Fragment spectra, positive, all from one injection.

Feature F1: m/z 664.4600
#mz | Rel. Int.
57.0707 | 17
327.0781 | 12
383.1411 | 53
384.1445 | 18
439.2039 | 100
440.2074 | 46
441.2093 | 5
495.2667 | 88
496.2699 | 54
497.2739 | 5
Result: [M+H]+ of C42H63O4P, probably Tris(2,4-di-tert-butylphenyl)phosphate, CC(C)(C)c1ccc(OP(=O)(Oc2ccc(C(C)(C)C)cc2C(C)(C)C)Oc2ccc(C(C)(C)C)cc2C(C)(C)C)c(C(C)(C)C)c1. Likely class: Organic phosphoric acids and derivatives. The selected precursor is its M+1 isotope peak. tR 10.0 min.

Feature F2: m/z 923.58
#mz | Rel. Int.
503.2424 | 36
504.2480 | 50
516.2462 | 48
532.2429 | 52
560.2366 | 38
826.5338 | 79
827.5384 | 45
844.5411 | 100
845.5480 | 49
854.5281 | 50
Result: Unassigned. tR 10.1 min.

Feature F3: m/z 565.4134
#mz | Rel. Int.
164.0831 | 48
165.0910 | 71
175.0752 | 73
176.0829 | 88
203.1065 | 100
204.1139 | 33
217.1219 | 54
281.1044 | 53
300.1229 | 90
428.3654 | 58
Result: No confident match or formula. tR 10.1 min.

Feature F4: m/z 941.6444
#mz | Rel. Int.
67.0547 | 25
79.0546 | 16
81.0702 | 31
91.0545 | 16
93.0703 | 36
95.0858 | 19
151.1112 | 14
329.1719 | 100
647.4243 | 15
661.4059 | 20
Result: Small ions: 95.0858 C7H11+, 93.0703 C7H9+, 91.0545 C7H7+, 81.0702 C6H9+, 79.0546 C6H7+, 67.0547 C5H7+. Possible markers: 91.0545 (benzyl or tropylium). tR 10.1 min.

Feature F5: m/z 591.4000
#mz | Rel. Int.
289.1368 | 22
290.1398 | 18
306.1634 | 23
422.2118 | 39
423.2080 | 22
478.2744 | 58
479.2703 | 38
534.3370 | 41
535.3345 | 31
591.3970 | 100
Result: No annotation. tR 10.0 min.

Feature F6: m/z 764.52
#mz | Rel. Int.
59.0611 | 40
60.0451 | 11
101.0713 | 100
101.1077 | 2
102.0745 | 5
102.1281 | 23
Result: Small ions: 102.1281 C6H16N+, 101.0713 C4H9N2O+, 60.0451 C2H6NO+, 59.0611 C2H7N2+. tR 10.0 min.

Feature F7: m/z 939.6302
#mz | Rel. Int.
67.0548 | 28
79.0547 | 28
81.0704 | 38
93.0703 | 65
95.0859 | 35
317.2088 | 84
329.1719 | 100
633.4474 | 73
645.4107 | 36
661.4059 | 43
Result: Small ions: 95.0859 C7H11+, 93.0703 C7H9+, 81.0704 C6H9+, 79.0547 C6H7+, 67.0548 C5H7+. tR 10.0 min.

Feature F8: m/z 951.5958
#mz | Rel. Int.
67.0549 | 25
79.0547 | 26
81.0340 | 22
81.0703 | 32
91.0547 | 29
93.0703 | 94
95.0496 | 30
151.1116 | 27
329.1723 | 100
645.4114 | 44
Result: Small ions: 95.0496 C6H7O+, 93.0703 C7H9+, 91.0547 C7H7+, 81.0703 C6H9+, 81.0340 C5H5O+, 79.0547 C6H7+, 67.0549 C5H7+. Possible markers: 91.0547 (benzyl or tropylium). tR 10.0 min.

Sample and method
Source: Euphorbiaceae
MS platform: Q-Exactive Plus
Preparation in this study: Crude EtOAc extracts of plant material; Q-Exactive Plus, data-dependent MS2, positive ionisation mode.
Setting: New Caledonia
Extract: ethyl acetate
Method: Q-Exactive Plus, ddMS2, positive mode
Material: plant crude extract
Study: New Caledonian Euphorbiaceae part1
